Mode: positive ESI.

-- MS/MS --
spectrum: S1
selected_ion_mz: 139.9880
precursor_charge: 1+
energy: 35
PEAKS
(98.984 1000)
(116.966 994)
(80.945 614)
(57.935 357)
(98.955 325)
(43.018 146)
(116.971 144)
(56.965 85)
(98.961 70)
Likely inorganic or metal-containing ion. The spectrum may be mixed. RT 10.9 min.

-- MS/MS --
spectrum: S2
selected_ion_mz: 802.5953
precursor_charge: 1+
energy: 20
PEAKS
(184.073 1000) [C5H15NO4P+]
(784.583 369) [C44H83NO8P+ loss of H2O]
(785.586 56)
Ion C44H85NO9P+, likely [M+H]+ of C44H84NO9P; structure open. Likely class: Glycerophospholipids. RT 14.1 min.

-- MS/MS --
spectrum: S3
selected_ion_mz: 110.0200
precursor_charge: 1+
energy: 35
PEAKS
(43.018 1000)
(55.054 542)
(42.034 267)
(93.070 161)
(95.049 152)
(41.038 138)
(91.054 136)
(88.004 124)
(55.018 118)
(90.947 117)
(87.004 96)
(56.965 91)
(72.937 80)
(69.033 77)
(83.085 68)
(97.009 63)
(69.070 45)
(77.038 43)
Fragments with one fitting formula: 55.018 C3H3O+, 43.018 C2H3O+, 42.034 C2H4N+, 41.038 C3H5+. No formula scored well. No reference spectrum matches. RT 10.9 min.

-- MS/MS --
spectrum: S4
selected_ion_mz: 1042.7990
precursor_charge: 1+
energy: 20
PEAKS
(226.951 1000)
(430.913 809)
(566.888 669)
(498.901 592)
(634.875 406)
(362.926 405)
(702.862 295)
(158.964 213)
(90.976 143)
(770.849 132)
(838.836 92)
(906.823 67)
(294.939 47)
Reads as salt cluster ion (C15H13O28F3Na15+). RT 1.0 min.

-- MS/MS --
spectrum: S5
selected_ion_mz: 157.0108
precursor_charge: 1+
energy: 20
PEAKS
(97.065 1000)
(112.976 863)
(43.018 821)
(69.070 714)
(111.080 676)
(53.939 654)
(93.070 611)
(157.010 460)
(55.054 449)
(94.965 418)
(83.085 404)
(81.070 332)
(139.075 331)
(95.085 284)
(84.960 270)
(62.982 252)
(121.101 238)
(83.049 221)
Fragments with one fitting formula: 43.018 C2H3O+. No formula scored well. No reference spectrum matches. RT 1.5 min.

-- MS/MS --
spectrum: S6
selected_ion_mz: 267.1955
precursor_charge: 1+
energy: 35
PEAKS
(123.080 1000) [C8H11O+]
(81.070 891) [C6H9+]
(95.085 763) [C7H11+]
(109.065 660) [C7H9O+]
(109.101 600) [C8H13+]
(69.070 493) [C5H9+]
(57.070 478) [C4H9+]
(121.101 441) [C9H13+]
(67.054 428) [C5H7+]
(55.054 378) [C4H7+]
(97.064 363) [C6H9O+]
(107.085 352) [C8H11+]
(119.085 341) [C9H11+]
(83.085 318) [C6H11+]
(113.059 309) [C6H9O2+]
(93.070 276) [C7H9+]
(133.101 274) [C10H13+]
(123.117 250) [C9H15+]
Ion C16H27O3+, likely [M+H]+ of C16H26O3; structure open. The spectrum may be mixed. RT 13.8 min.

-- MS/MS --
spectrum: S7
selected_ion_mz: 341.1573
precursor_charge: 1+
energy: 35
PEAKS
(209.078 1000) [C9H14NaO4+]
(113.059 656) [C6H9O2+]
(97.064 641) [C6H9O+]
(123.080 617) [C8H11O+]
(183.062 610) [C7H12NaO4+]
(123.041 580) [C5H8NaO2+]
(109.065 526) [C7H9O+]
(99.044 466) [C5H7O2+]
(137.096 450) [C9H13O+]
(95.085 444) [C7H11+]
(109.101 412) [C8H13+]
(111.080 407) [C7H11O+]
(181.084 358) [C8H14NaO3+]
(107.085 348) [C8H11+]
(111.044 333) [C6H7O2+]
(193.083 331) [C9H14NaO3+]
(121.101 325) [C9H13+]
(101.059 303) [C5H9O2+]
Ion C15H26NaO7+, likely [M+Na]+ of C15H26O7; structure open. The spectrum may be mixed. RT 12.6 min.

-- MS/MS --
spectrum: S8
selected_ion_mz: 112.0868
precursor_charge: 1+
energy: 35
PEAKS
(42.034 1000) [C2H4N+ loss of C3H6N2]
(70.065 819) [C4H8N+ loss of CH2N2]
(43.018 770)
(112.087 708) [precursor]
(44.049 329) [C2H6N+ loss of C3H4N2]
(44.021 277)
(41.038 265) [C3H5+ loss of C2H5N3]
(56.057 239)
(43.054 231) [C3H7+ loss of C2H3N3]
(55.054 188) [C4H7+ loss of CH3N3]
(95.060 159) [C5H7N2+ loss of NH3]
(43.029 157)
(71.060 136) [C3H7N2+ loss of C2H3N]
(85.076 127) [C4H9N2+ loss of HCN]
(84.081 104)
(68.049 103) [C4H6N+ loss of CH4N2]
(98.105 94)
(67.054 91)
[M+H]+ of C5H9N3; best candidate, uncertain: 4,5-dimethyl-1H-imidazol-2-amine, Cc1nc(N)[nH]c1C. RT 16.3 min.
Ranked candidates for C5H9N3 [M+H]+: 4,5-dimethyl-1H-imidazol-2-amine, Cc1nc(N)[nH]c1C: 0.54; other: 0.46

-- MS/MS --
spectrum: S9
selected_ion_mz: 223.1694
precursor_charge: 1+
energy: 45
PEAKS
(73.047 1000)
(91.057 927)
(81.070 920) [C6H9+]
(67.054 753) [C5H7+]
(43.018 746) [C2H3O+]
(95.085 745) [C7H11+]
(209.011 596)
(79.054 495) [C6H7+]
(55.054 492) [C4H7+]
(93.070 467) [C7H9+]
(107.085 392) [C8H11+]
(69.070 323) [C5H9+]
(91.054 308) [C7H7+]
(123.080 282) [C8H11O+]
(105.070 244) [C8H9+]
(113.963 205)
(121.101 203) [C9H13+]
(119.085 164) [C9H11+]
Ion formula probably C14H23O2+. The spectrum may be mixed. RT 12.9 min.
Ranked candidates for C14H22O2 [M+H]+: Rishitin, C=C(C)C1CCC2=C(C1)C(C)C(O)C(O)C2: 0.25; C=C(C)C(=O)OC1CC2CCC1(C)C2(C)C: 0.09; CC1(C)CC2C(=O)C3CC3C(C)(O)CCC21: 0.05; other: 0.61

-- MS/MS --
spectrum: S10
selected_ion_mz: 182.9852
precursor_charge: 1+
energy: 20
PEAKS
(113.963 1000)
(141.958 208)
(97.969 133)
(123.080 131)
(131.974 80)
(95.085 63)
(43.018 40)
Likely inorganic or metal-containing ion. RT 10.9 min.

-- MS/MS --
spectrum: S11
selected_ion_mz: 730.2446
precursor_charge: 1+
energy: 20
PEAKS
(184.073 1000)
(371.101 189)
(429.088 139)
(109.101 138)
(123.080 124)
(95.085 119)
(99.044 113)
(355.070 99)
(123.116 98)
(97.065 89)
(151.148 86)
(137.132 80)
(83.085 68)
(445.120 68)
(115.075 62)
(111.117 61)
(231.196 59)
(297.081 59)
Fragments with one fitting formula: 137.132 C10H17+, 123.116 C9H15+, 123.080 C8H11O+, 115.075 C6H11O2+, 111.117 C8H15+, 109.101 C8H13+, 99.044 C5H7O2+, 97.065 C6H9O+, 95.085 C7H11+, 83.085 C6H11+. No formula scored well. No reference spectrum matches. RT 15.3 min.

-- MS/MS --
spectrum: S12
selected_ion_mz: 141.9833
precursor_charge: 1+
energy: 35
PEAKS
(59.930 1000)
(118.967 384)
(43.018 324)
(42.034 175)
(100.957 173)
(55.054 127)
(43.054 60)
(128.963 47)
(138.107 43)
Likely inorganic or metal-containing ion. RT 17.3 min.

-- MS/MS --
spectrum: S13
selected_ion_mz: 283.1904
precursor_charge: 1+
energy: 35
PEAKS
(123.080 1000) [C8H11O+]
(95.085 868) [C7H11+]
(93.070 677) [C7H9+]
(97.065 654) [C6H9O+]
(109.064 639) [C7H9O+]
(81.070 609) [C6H9+]
(121.101 459) [C9H13+]
(69.070 454) [C5H9+]
(109.101 448) [C8H13+]
(139.075 420) [C8H11O2+]
(57.070 409) [C4H9+]
(107.085 391) [C8H11+]
(111.044 390) [C6H7O2+]
(55.054 386) [C4H7+]
(137.096 370) [C9H13O+]
(67.054 359) [C5H7+]
(85.064 330) [C5H9O+]
(79.054 312) [C6H7+]
Ion C16H27O4+, likely [M+H]+ of C16H26O4; structure open. The spectrum may be mixed. RT 12.1 min.

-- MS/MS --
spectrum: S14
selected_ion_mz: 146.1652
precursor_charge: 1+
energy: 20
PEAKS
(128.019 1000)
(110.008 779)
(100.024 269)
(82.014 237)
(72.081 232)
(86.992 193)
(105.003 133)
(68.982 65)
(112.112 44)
Ion formula C7H20N3+; adduct and structure open. Much of the strong signal is not assigned to this ion. RT 1.0 min.

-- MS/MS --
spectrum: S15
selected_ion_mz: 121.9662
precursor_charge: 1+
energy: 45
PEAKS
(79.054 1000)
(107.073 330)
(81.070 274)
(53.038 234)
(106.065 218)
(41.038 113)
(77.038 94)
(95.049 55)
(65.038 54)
No formula scored well. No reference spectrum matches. The spectrum may be mixed. RT 16.6 min.

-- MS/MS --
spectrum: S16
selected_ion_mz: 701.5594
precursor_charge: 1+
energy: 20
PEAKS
(184.073 1000) [C5H15NO4P+]
(701.560 47) [precursor]
Ion C39H78N2O6P+, likely [M+H]+ of C39H77N2O6P; structure open. Likely class: Sphingolipids. This scan alone may not settle the call. RT 14.6 min.

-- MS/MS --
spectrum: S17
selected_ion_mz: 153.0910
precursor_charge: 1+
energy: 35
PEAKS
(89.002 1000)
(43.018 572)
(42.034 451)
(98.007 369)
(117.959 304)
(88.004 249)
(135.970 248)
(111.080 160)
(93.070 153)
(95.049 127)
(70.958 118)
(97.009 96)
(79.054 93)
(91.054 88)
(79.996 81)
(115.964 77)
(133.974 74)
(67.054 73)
Ion formula C9H13O2+; adduct and structure open. Much of the strong signal is not assigned to this ion. RT 12.1 min.

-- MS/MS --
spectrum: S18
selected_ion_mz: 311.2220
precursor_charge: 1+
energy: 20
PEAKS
(293.211 1000) [C18H29O3+ loss of H2O]
(275.200 749) [C18H27O2+ loss of 2 H2O]
(123.080 646) [C8H11O+]
(109.065 497) [C7H9O+]
(237.148 459) [C14H21O3+ loss of C4H10O]
(123.041 452)
(311.221 411) [precursor]
(95.049 369) [C6H7O+]
(251.164 349) [C15H23O3+ loss of C3H8O]
(113.059 341) [C6H9O2+]
(97.064 338) [C6H9O+]
(95.085 315) [C7H11+]
(109.101 311) [C8H13+]
(137.096 294) [C9H13O+]
(147.116 278) [C11H15+]
(125.096 272) [C8H13O+]
(149.132 244) [C11H17+]
(121.101 236) [C9H13+]
Ion formula probably C18H31O4+. The spectrum may be mixed. RT 12.5 min.

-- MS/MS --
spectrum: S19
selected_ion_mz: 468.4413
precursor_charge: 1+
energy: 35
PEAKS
(89.059 1000)
(123.080 973) [C8H11O+]
(109.101 901) [C8H13+]
(97.065 819) [C6H9O+]
(95.085 740) [C7H11+]
(123.117 692) [C9H15+]
(133.086 605)
(121.101 542) [C9H13+]
(69.070 538) [C5H9+]
(99.044 470) [C5H7O2+]
(151.148 461) [C11H19+]
(83.085 442) [C6H11+]
(111.117 350) [C8H15+]
(101.059 336) [C5H9O2+]
(97.101 335) [C7H13+]
(113.059 323) [C6H9O2+]
(137.132 315) [C10H17+]
(123.042 288)
Ion formula probably C29H58NO3+. This spectrum alone may not be enough to confirm it. RT 16.2 min.

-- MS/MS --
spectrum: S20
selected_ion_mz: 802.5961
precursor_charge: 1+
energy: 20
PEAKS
(184.073 1000) [C5H15NO4P+]
(784.584 407) [C44H83NO8P+ loss of H2O]
(785.587 64)
Likely the lipid PC 36:2;O (C44H84NO9P, [M+H]+). RT 15.1 min.

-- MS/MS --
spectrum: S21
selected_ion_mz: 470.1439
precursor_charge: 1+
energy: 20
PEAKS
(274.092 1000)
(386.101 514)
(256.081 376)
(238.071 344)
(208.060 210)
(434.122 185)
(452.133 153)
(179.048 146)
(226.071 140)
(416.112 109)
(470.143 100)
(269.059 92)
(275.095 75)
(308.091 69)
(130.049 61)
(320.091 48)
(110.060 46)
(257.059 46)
Mass differences fit H2O to 452.133, 2 H2O to 434.122, 3 H2O to 416.112. Fragments with one fitting formula: 130.049 C5H8NO3+. No formula scored well. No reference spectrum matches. RT 1.9 min.

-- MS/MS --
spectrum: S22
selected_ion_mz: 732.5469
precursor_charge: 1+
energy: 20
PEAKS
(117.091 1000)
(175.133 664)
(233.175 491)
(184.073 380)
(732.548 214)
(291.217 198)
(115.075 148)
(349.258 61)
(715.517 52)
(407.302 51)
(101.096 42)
Fragments with one fitting formula: 117.091 C6H13O2+, 115.075 C6H11O2+. No formula scored well. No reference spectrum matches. RT 13.9 min.

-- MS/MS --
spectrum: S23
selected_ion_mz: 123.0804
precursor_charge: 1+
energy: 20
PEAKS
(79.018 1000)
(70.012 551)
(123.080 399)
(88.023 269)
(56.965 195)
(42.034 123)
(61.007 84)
Ion C8H11O+, likely [M+H]+ of C8H10O; structure open. RT 17.6 min.

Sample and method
Species: Homo sapiens
Acquired on: Thermo Orbitrap Fusion Lumos Tribrid
Run details: health: leukemia, short-term responder to CD19 CAR T therapy; treatment: untreated control; method: reversed-phase positive mode; material: CAR-T cells; outcome: Short term responders
Project: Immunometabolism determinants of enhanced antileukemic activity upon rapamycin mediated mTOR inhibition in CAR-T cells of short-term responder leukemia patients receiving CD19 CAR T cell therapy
